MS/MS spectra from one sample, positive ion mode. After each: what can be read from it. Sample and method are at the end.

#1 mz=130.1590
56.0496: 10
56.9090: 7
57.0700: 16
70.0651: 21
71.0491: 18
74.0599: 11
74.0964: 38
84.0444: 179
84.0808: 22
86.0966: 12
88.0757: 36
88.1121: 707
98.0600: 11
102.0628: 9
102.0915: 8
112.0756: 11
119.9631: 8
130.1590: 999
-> Ion formula C8H20N+; adduct and structure open. Class: Organonitrogen compounds. This scan alone may not settle the call. tR 12 s.
Peak assignments: m/z 74.0964 C4H12N+ loss of C4H8 | m/z 88.1121 C5H14N+ loss of C3H6 | m/z 130.1590 precursor

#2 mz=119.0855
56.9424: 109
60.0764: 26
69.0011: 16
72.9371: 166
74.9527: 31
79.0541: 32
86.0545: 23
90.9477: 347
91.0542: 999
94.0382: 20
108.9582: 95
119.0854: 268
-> Neutral losses: C2H4 to 91.0542. Low-mass fragments fit 91.0542 C7H7+. Often a marker: 91.0542 (benzyl or tropylium); isomers are possible. tR 19 s.

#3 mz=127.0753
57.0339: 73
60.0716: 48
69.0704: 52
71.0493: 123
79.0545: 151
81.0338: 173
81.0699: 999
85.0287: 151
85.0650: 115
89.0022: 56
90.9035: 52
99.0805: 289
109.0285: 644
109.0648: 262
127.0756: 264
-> Ion C7H11O2+, likely [M+H]+ of C7H10O2; structure open. tR 39 s.
Structure candidates for C7H10O2 [M+H]+, most likely first: 2-oxohept-3-enal, CCCC=CC(=O)C=O (0.04) | 5-propylfuran-3-one, CCCC1=CC(=O)CO1 (0.04) | 2-propylbut-2-enedial, CCCC(C=O)=CC=O (0.04) | 4-oxohept-2-enal, CCCC(=O)C=CC=O (0.04) | other (0.84)
Peak assignments: m/z 57.0339 C3H5O+ loss of C4H6O | m/z 69.0704 C5H9+ loss of C2H2O2 | m/z 71.0493 C4H7O+ loss of C3H4O | m/z 79.0545 C6H7+ loss of CH4O2 | m/z 81.0338 C5H5O+ loss of C2H6O | m/z 81.0699 C6H9+ loss of CH2O2 | m/z 85.0287 C4H5O2+ loss of C3H6 | m/z 85.0650 C5H9O+ loss of C2H2O | m/z 99.0805 C6H11O+ loss of CO | m/z 109.0648 C7H9O+ loss of H2O | m/z 127.0756 precursor

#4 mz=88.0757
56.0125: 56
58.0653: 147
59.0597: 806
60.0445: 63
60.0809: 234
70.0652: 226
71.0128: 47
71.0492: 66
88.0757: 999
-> Ion C4H10NO+, likely [M+H]+ of C4H9NO; structure open. tR 45 s.

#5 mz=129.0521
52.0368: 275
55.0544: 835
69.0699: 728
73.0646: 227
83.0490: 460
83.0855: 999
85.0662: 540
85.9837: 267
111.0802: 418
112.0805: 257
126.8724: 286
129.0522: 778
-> Tentative composition C4H10NaO3+. tR 47 s.

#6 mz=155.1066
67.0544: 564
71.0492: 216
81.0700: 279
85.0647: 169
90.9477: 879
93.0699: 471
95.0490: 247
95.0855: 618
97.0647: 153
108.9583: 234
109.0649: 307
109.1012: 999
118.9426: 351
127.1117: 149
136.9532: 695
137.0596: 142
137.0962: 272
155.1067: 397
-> Ion C9H15O2+, likely [M+H]+ of C9H14O2; structure open. tR 52 s.
Peak assignments: m/z 67.0544 C5H7+ loss of C4H8O2 | m/z 71.0492 C4H7O+ loss of C5H8O | m/z 81.0700 C6H9+ loss of C3H6O2 | m/z 85.0647 C5H9O+ loss of C4H6O | m/z 93.0699 C7H9+ loss of C2H6O2 | m/z 95.0490 C6H7O+ loss of C3H8O | m/z 95.0855 C7H11+ loss of C2H4O2 | m/z 97.0647 C6H9O+ loss of C3H6O | m/z 109.0649 C7H9O+ loss of C2H6O | m/z 109.1012 C8H13+ loss of CH2O2 | m/z 127.1117 C8H15O+ loss of CO | m/z 137.0962 C9H13O+ loss of H2O | m/z 155.1067 precursor

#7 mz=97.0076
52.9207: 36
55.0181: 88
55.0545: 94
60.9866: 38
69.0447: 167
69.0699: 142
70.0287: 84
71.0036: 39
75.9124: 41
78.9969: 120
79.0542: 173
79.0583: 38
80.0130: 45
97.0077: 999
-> Neutral losses: H2O to 78.9969, 2 H2O to 60.9866. tR 53 s.

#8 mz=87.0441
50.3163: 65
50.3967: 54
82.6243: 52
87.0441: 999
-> Tentative composition C4H7O2+. This scan alone may not settle the call. tR 56 s.

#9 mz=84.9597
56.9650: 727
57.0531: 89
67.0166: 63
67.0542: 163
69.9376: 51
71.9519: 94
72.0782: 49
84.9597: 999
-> Neutral losses: CO to 56.9650. tR 63 s.

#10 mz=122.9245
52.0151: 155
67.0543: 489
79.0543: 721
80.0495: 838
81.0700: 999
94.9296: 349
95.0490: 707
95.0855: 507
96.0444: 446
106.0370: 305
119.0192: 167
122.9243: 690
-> Neutral losses: CO to 94.9296. tR 65 s.

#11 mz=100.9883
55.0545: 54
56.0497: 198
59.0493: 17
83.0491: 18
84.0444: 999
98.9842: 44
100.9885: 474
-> Unassigned. tR 73 s.

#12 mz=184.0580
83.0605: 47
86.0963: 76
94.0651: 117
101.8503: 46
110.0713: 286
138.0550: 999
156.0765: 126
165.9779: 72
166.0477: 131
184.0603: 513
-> Neutral losses: H2O to 166.0477. Low-mass fragments fit 110.0713 C5H8N3+. Often a marker: 110.0713 (histidine immonium); isomers are possible. tR 93 s.

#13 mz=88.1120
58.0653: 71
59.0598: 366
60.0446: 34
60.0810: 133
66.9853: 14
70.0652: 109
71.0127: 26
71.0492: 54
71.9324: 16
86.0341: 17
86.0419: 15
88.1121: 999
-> Ion C5H14N+, likely [M+H]+ of C5H13N; structure open. tR 102 s.

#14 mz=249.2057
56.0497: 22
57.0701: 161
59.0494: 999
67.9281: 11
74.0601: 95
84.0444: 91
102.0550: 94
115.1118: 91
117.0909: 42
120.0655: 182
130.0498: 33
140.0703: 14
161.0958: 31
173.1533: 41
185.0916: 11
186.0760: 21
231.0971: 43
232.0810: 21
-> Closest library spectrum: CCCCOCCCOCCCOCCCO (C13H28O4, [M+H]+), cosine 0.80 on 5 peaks; too weak to name it. Tentative formulas, best first: C13H29O4+ (score 0.67, explains 43%). Top candidate: [M+H]+ of C13H28O4. Assuming C13H29O4+: assigned ions: 173.1533 C10H21O2+, 117.0909 C6H13O2+, 115.1118 C7H15O+, 59.0494 C3H7O+, 57.0701 C4H9+. tR 114 s.

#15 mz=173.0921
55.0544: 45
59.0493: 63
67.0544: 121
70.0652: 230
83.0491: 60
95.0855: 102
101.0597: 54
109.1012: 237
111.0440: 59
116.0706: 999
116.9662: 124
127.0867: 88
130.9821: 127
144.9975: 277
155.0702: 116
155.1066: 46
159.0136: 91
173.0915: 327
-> Tentatively Glycyl-L-proline, NCC(=O)N1CCCC1C(=O)O or a related isomer (C7H12N2O3, [M+H]+). Class: Carboxylic acids and derivatives. tR 132 s.
Structure candidates for C7H12N2O3 [M+H]+, most likely first: Glycyl-L-proline, NCC(=O)N1CCCC1C(=O)O (0.56) | other (0.44)
Peak assignments: m/z 55.0544 C4H7+ loss of C3H6N2O3 | m/z 59.0493 C3H7O+ loss of C4H6N2O2 | m/z 67.0544 C5H7+ loss of C2H6N2O3 | m/z 70.0652 C4H8N+ loss of C3H5NO3 | m/z 83.0491 C5H7O+ loss of C2H6N2O2 | m/z 101.0597 C5H9O2+ loss of C2H4N2O | m/z 111.0440 C6H7O2+ loss of CH6N2O | m/z 116.0706 C5H10NO2+ loss of C2H3NO | m/z 127.0867 C6H11N2O+ loss of CH2O2 | m/z 173.0915 precursor

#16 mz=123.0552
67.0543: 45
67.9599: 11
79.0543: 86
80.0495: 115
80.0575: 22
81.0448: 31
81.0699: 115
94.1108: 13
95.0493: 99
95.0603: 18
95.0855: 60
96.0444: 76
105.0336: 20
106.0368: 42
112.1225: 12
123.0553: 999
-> Ion C6H7N2O+, likely [M+H]+ of C6H6N2O; structure open. tR 135 s.

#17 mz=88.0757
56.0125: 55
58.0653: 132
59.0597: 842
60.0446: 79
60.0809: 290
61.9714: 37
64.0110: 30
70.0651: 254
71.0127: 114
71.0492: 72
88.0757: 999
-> Ion C4H10NO+, likely [M+H]+ of C4H9NO; structure open. tR 140 s.

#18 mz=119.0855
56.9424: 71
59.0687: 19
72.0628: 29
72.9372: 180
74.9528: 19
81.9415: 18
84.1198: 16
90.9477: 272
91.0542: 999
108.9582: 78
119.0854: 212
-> Tentative formulas, best first: C9H11+ (score 0.26, explains 31%). Neutral losses: C2H4 to 91.0542. Low-mass fragments fit 91.0542 C7H7+. Often a marker: 91.0542 (benzyl or tropylium); isomers are possible. tR 148 s.

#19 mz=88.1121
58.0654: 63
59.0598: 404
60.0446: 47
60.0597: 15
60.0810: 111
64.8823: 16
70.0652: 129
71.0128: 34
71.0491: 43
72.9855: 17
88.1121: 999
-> Ion C5H14N+, likely [M+H]+ of C5H13N; structure open. tR 149 s.

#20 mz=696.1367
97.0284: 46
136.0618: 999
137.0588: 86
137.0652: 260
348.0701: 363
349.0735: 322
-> Tentative composition C20H29N10O14P2+. The selected precursor is its M+1 isotope peak. tR 176 s.

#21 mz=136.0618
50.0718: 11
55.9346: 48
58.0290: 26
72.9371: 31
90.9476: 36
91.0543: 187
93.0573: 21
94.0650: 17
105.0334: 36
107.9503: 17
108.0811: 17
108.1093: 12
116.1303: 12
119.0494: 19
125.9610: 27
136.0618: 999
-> Ion formula C5H6N5+; adduct and structure open. tR 188 s.

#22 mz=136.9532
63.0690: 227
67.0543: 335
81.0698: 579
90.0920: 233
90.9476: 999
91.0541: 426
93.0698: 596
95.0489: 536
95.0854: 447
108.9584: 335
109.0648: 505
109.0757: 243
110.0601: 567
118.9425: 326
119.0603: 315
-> Probably not a sample metabolite as such: iron adduct ion, FeCH5O4+. tR 188 s.

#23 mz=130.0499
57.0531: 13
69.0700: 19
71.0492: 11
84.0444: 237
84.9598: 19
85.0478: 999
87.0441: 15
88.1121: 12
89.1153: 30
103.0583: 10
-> Ion formula C5H8NO3+; adduct and structure open. Some main peaks are unassigned, so the spectrum may be mixed. tR 204 s.

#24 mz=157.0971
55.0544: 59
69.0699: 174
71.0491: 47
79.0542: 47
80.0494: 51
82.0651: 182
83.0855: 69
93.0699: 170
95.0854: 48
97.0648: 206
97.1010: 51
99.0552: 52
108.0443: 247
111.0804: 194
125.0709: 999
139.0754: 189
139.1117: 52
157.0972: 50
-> Ion C7H13N2O2+, likely [M+H]+ of C7H12N2O2; structure open. tR 267 s.
Peak assignments: m/z 55.0544 C4H7+ loss of C3H6N2O2 | m/z 69.0699 C5H9+ loss of C2H4N2O2 | m/z 71.0491 C4H7O+ loss of C3H6N2O | m/z 79.0542 C6H7+ loss of CH6N2O2 | m/z 80.0494 C5H6N+ loss of C2H7NO2 | m/z 82.0651 C5H8N+ loss of C2H5NO2 | m/z 83.0855 C6H11+ loss of CH2N2O2 | m/z 97.0648 C6H9O+ loss of CH4N2O | m/z 99.0552 C4H7N2O+ loss of C3H6O | m/z 108.0443 C6H6NO+ loss of CH7NO | m/z 125.0709 C6H9N2O+ loss of CH4O | m/z 157.0972 precursor

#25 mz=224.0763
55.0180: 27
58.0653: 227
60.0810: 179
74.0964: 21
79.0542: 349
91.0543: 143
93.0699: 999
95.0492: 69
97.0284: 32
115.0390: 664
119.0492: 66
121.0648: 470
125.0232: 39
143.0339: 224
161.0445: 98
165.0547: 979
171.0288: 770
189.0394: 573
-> Ion formula C7H14NO7+; adduct and structure open. tR 268 s.
Peak assignments: m/z 79.0542 C6H7+ loss of CH7NO7 | m/z 95.0492 C6H7O+ loss of CH7NO6 | m/z 115.0390 C5H7O3+ loss of C2H7NO4 | m/z 143.0339 C6H7O4+ loss of CH7NO3 | m/z 161.0445 C6H9O5+ loss of CH5NO2 | m/z 171.0288 C7H7O5+ loss of 2 H2O + NH3 | m/z 189.0394 C7H9O6+ loss of H2O + NH3

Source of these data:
Acquired on: Q Exactive HF
Run type: pooled QC
Method: reverse phase, positive mode, data dependent acquisition, Q Exactive HF
Data set: Komagataella phaffii metabolites RP MeOH
Repository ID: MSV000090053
